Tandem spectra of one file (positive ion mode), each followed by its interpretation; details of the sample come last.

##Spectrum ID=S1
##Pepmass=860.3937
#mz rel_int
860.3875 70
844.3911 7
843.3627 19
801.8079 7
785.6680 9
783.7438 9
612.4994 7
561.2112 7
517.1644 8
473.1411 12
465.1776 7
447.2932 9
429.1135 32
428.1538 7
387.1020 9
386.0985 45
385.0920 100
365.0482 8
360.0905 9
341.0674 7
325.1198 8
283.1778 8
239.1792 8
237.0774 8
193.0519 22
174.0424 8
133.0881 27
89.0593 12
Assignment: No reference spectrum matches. No confident formula. Neutral losses: NH3 to 843.3627. By mass alone: 89.0593 C4H9O2+. Observed at 4.5 min.

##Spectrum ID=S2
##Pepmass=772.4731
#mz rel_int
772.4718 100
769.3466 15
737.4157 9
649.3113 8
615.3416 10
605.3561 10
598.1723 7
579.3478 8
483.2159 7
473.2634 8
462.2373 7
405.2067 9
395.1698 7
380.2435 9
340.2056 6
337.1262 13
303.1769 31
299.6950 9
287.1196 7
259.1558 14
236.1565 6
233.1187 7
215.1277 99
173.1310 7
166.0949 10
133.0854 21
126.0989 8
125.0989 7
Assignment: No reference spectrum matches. No confident formula. By mass alone: 133.0854 C6H13O3+. Possible markers: 133.0854 (polyethylene glycol unit). Observed at 4.8 min.

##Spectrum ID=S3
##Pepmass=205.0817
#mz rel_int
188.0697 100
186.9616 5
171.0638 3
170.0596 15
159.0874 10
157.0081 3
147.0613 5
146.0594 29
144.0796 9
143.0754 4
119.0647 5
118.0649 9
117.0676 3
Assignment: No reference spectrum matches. No confident formula. Observed at 1.8 min.

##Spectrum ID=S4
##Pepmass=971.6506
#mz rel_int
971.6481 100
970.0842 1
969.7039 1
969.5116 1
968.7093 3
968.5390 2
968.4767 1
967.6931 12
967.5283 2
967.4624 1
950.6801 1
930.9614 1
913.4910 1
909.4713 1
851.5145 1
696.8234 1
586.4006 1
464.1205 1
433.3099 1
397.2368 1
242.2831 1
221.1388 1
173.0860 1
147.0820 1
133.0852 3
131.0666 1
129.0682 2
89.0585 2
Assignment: The ion is C47H96NaO18+. This ion alone may not settle the call. Observed at 6.8 min.

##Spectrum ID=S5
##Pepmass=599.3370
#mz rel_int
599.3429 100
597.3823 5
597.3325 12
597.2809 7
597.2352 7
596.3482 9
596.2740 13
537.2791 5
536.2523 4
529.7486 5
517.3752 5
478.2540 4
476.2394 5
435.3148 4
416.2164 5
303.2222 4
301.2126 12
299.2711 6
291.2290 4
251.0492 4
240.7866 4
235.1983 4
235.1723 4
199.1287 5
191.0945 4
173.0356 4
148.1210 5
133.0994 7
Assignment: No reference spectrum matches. No confident formula. Observed at 5.6 min.

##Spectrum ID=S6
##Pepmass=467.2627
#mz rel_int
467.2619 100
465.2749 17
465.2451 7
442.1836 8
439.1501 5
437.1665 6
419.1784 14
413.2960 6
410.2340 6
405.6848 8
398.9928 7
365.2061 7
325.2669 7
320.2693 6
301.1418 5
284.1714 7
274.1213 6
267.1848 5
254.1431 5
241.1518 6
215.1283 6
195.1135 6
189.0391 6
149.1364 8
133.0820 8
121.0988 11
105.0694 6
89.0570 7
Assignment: Ion formula probably C23H40NaO8+. A better scan would help confirm this. Observed at 5.7 min.

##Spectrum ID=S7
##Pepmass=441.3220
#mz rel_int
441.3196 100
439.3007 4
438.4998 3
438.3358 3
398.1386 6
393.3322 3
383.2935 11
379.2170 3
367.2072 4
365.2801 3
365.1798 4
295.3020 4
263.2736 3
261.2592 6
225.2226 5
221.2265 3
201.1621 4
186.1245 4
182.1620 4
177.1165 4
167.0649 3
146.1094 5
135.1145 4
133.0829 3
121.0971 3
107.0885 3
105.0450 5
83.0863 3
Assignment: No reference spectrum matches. No confident formula. By mass alone: 121.0971 C4H13N2O2+, 105.0450 C6H5N2+. Observed at 7.8 min.

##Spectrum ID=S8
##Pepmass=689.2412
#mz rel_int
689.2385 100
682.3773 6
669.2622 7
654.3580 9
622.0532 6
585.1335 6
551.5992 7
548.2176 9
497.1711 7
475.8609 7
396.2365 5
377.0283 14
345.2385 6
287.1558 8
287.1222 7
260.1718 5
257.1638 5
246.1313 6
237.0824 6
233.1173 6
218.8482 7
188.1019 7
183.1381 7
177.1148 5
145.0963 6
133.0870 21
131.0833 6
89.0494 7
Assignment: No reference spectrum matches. No confident formula. By mass alone: 145.0963 C6H13N2O2+. Observed at 4.4 min.

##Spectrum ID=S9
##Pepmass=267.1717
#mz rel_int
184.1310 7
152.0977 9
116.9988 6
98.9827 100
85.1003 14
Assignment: Likely formula C12H27O4P ([M+H]+, ion C12H28O4P+). Observed at 8.8 min.

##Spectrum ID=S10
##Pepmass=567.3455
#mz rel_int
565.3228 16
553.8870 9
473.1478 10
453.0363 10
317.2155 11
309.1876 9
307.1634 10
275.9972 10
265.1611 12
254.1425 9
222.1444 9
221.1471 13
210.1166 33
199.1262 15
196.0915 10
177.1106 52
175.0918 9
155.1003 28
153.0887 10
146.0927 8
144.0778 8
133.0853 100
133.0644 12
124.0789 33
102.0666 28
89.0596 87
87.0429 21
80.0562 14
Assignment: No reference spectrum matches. No confident formula. By mass alone: 133.0853 C6H13O3+, 89.0596 C4H9O2+. Possible markers: 133.0853 (polyethylene glycol unit), 89.0596 (polyethylene glycol unit). Observed at 4.1 min.

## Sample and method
Source: Homo sapiens
Instrument: maXis
Study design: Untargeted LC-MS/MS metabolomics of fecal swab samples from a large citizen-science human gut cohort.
Sample: material: feces; extract: 90% ethanol, resuspended in 50% methanol; clinical group: healthy
Dataset: AmericanGut3K dataset
Repository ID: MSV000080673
